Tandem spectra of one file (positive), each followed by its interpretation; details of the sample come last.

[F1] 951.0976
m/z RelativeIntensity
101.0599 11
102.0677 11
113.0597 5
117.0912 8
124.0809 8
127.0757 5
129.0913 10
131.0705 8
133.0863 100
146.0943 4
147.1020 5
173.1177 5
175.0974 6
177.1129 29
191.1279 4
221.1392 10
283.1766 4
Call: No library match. No confident formula. Fragments with one fitting formula: 131.0705 C6H11O3+, 129.0913 C7H13O2+, 117.0912 C6H13O2+, 101.0599 C5H9O2+. Observed at 8.4 min.

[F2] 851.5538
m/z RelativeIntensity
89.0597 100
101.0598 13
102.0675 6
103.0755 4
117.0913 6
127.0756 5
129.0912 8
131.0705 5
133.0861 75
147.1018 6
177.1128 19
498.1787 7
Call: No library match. No confident formula. Fragments with one fitting formula: 147.1018 C7H15O3+, 129.0912 C7H13O2+, 117.0913 C6H13O2+, 101.0598 C5H9O2+, 89.0597 C4H9O2+. Commonly read as 89.0597 (polyethylene glycol unit), though other structures fit. Observed at 8.4 min.

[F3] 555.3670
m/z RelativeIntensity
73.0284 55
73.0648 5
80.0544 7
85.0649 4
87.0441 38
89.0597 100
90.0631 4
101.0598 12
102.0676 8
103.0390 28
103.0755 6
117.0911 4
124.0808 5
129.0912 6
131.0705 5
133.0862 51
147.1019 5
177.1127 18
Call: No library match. No confident formula. Fragments with one fitting formula: 147.1019 C7H15O3+, 131.0705 C6H11O3+, 129.0912 C7H13O2+, 103.0755 C5H11O2+, 103.0390 C4H7O3+, 101.0598 C5H9O2+, 89.0597 C4H9O2+, 87.0441 C4H7O2+, 73.0284 C3H5O2+. Commonly read as 89.0597 (polyethylene glycol unit), though other structures fit. Observed at 8.4 min.

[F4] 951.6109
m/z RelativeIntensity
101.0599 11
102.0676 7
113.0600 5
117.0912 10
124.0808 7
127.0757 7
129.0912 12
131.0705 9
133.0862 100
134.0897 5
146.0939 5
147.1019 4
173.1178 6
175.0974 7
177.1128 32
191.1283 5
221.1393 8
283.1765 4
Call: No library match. No confident formula. Fragments with one fitting formula: 173.1178 C9H17O3+, 131.0705 C6H11O3+, 129.0912 C7H13O2+, 127.0757 C7H11O2+, 117.0912 C6H13O2+, 113.0600 C6H9O2+, 101.0599 C5H9O2+. Observed at 8.4 min.

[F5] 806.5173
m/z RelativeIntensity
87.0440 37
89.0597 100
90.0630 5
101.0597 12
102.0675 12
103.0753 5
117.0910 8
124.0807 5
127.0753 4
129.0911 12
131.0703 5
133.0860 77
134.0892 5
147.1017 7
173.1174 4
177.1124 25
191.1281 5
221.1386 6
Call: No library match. No confident formula. Fragments with one fitting formula: 147.1017 C7H15O3+, 131.0703 C6H11O3+, 129.0911 C7H13O2+, 117.0910 C6H13O2+, 101.0597 C5H9O2+, 89.0597 C4H9O2+, 87.0440 C4H7O2+. Commonly read as 89.0597 (polyethylene glycol unit), though other structures fit. Observed at 8.4 min.

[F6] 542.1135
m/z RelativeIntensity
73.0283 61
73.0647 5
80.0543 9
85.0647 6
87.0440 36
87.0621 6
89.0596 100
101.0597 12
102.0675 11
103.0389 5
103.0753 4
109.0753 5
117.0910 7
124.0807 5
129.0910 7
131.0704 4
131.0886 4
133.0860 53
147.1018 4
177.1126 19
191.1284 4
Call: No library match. Tentative formulas, best first: C26H24NO10S+, score 0.21. Fragments with one fitting formula: 129.0910 C7H13O2+, 117.0910 C6H13O2+, 101.0597 C5H9O2+, 89.0596 C4H9O2+, 87.0440 C4H7O2+, 85.0647 C5H9O+, 73.0283 C3H5O2+. Commonly read as 89.0596 (polyethylene glycol unit), though other structures fit. Observed at 8.4 min.

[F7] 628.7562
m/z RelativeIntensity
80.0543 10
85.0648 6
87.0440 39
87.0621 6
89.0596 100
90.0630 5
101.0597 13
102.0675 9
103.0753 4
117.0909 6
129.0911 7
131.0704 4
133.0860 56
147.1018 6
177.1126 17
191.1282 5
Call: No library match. No confident formula. Fragments with one fitting formula: 147.1018 C7H15O3+, 129.0911 C7H13O2+, 117.0909 C6H13O2+, 101.0597 C5H9O2+, 89.0596 C4H9O2+, 87.0440 C4H7O2+, 85.0648 C5H9O+. Commonly read as 89.0596 (polyethylene glycol unit), though other structures fit. Observed at 8.4 min.

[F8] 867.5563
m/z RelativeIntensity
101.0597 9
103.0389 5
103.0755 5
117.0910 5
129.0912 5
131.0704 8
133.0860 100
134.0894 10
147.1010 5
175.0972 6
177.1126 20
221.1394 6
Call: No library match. No confident formula. Fragments with one fitting formula: 131.0704 C6H11O3+, 117.0910 C6H13O2+, 103.0755 C5H11O2+, 103.0389 C4H7O3+, 101.0597 C5H9O2+. Observed at 8.4 min.

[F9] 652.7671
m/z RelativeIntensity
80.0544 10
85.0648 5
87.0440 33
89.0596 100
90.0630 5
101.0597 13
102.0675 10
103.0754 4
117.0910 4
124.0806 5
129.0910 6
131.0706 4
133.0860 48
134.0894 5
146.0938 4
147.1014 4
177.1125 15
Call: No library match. No confident formula. Fragments with one fitting formula: 129.0910 C7H13O2+, 101.0597 C5H9O2+, 89.0596 C4H9O2+, 87.0440 C4H7O2+. Commonly read as 89.0596 (polyethylene glycol unit), though other structures fit. Observed at 8.5 min.

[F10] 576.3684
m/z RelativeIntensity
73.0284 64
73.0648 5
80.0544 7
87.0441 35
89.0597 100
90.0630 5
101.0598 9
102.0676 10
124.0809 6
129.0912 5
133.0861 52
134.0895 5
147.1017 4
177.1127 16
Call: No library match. Tentative formulas, best first: C29H55NO8P+, score 0.12. Fragments with one fitting formula: 101.0598 C5H9O2+, 89.0597 C4H9O2+, 87.0441 C4H7O2+, 73.0648 C4H9O+, 73.0284 C3H5O2+. Commonly read as 89.0597 (polyethylene glycol unit), though other structures fit. Observed at 8.4 min.

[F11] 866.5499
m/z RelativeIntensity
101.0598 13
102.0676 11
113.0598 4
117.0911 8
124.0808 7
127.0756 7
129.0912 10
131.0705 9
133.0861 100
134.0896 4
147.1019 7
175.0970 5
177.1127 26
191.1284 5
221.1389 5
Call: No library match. No confident formula. Fragments with one fitting formula: 147.1019 C7H15O3+, 131.0705 C6H11O3+, 129.0912 C7H13O2+, 127.0756 C7H11O2+, 117.0911 C6H13O2+, 101.0598 C5H9O2+. Observed at 8.4 min.

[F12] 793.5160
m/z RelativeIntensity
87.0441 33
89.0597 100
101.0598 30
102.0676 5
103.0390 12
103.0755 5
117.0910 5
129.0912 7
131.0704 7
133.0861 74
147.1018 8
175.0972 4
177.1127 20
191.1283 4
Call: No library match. No confident formula. Fragments with one fitting formula: 147.1018 C7H15O3+, 131.0704 C6H11O3+, 129.0912 C7H13O2+, 117.0910 C6H13O2+, 103.0755 C5H11O2+, 103.0390 C4H7O3+, 101.0598 C5H9O2+, 89.0597 C4H9O2+, 87.0441 C4H7O2+. Commonly read as 89.0597 (polyethylene glycol unit), though other structures fit. Observed at 8.4 min.

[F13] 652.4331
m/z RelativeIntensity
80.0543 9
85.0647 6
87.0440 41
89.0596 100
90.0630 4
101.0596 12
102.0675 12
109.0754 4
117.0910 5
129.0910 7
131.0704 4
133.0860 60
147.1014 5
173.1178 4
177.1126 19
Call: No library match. No confident formula. Fragments with one fitting formula: 129.0910 C7H13O2+, 117.0910 C6H13O2+, 101.0596 C5H9O2+, 89.0596 C4H9O2+, 87.0440 C4H7O2+, 85.0647 C5H9O+. Commonly read as 89.0596 (polyethylene glycol unit), though other structures fit. Observed at 8.4 min.

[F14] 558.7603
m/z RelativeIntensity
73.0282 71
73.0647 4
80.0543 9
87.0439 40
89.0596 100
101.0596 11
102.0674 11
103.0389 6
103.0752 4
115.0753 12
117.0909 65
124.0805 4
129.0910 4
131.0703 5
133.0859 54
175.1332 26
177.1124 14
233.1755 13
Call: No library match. No confident formula. Fragments with one fitting formula: 117.0909 C6H13O2+, 115.0753 C6H11O2+, 103.0389 C4H7O3+, 101.0596 C5H9O2+, 89.0596 C4H9O2+, 87.0439 C4H7O2+, 73.0282 C3H5O2+. Commonly read as 89.0596 (polyethylene glycol unit), though other structures fit. Observed at 8.4 min.

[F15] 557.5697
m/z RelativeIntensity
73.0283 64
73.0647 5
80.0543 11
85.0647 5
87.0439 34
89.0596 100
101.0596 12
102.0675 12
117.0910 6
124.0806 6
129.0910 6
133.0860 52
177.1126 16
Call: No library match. No confident formula. Fragments with one fitting formula: 129.0910 C7H13O2+, 117.0910 C6H13O2+, 101.0596 C5H9O2+, 89.0596 C4H9O2+, 87.0439 C4H7O2+, 73.0647 C4H9O+, 73.0283 C3H5O2+. Commonly read as 89.0596 (polyethylene glycol unit), though other structures fit. Observed at 8.4 min.

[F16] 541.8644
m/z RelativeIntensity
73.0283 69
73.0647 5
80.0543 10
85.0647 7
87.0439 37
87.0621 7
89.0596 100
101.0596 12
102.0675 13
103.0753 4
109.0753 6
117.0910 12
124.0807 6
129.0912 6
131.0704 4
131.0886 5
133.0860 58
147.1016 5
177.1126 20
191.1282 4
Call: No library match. No confident formula. Fragments with one fitting formula: 129.0912 C7H13O2+, 117.0910 C6H13O2+, 101.0596 C5H9O2+, 89.0596 C4H9O2+, 87.0439 C4H7O2+, 85.0647 C5H9O+, 73.0283 C3H5O2+. Commonly read as 89.0596 (polyethylene glycol unit), though other structures fit. Observed at 8.4 min.

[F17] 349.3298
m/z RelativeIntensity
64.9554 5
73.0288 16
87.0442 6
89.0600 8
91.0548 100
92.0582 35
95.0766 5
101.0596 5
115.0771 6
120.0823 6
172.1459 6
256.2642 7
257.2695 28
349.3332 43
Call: The ion is C23H42NO+. What was isolated is the M+1 isotope of that ion. Estimated probability 0.95. Observed at 8.4 min.

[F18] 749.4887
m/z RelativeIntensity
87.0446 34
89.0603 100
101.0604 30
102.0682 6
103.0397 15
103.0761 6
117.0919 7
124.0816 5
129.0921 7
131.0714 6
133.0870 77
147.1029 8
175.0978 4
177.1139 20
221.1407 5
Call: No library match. No confident formula. Fragments with one fitting formula: 89.0603 C4H9O2+, 87.0446 C4H7O2+. Commonly read as 89.0603 (polyethylene glycol unit), though other structures fit. Observed at 8.4 min.

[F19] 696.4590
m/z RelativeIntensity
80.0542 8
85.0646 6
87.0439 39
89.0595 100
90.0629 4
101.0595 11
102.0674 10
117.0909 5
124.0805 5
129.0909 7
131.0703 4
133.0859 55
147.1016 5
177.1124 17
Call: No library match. Tentative formulas, best first: C38H67NO8P+, score 0.19; C36H68NNaO8P+, score 0.09. Fragments with one fitting formula: 129.0909 C7H13O2+, 117.0909 C6H13O2+, 101.0595 C5H9O2+, 89.0595 C4H9O2+, 87.0439 C4H7O2+, 85.0646 C5H9O+. Commonly read as 89.0595 (polyethylene glycol unit), though other structures fit. Observed at 8.4 min.

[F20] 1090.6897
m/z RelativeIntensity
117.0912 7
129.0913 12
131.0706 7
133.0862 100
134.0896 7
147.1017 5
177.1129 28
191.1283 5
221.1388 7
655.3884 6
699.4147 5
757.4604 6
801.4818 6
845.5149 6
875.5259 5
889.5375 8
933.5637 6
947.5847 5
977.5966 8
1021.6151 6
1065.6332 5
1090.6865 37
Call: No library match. No confident formula. Fragments with one fitting formula: 131.0706 C6H11O3+, 129.0913 C7H13O2+, 117.0912 C6H13O2+. Observed at 8.4 min.

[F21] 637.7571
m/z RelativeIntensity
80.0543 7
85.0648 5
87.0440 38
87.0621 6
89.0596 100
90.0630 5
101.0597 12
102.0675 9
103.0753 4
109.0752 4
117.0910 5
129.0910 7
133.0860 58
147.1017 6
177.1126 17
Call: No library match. No confident formula. Fragments with one fitting formula: 147.1017 C7H15O3+, 129.0910 C7H13O2+, 101.0597 C5H9O2+, 89.0596 C4H9O2+, 87.0440 C4H7O2+, 85.0648 C5H9O+. Commonly read as 89.0596 (polyethylene glycol unit), though other structures fit. Observed at 8.5 min.

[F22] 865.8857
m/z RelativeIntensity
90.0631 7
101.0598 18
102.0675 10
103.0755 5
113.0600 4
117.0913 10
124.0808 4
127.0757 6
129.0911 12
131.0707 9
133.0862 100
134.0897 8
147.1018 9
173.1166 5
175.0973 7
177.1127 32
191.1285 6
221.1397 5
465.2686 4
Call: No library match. No confident formula. Fragments with one fitting formula: 147.1018 C7H15O3+, 131.0707 C6H11O3+, 129.0911 C7H13O2+, 127.0757 C7H11O2+, 117.0913 C6H13O2+, 103.0755 C5H11O2+, 101.0598 C5H9O2+. Observed at 8.4 min.

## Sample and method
Sample origin: Escherichia coli
Mass spectrometer: Orbitrap ID-X
Preparation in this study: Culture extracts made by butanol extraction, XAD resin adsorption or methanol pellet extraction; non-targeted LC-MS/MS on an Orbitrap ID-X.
Sample metadata: extract: XAD resin; method: Orbitrap ID-X LC-MS/MS; medium: M20
Project: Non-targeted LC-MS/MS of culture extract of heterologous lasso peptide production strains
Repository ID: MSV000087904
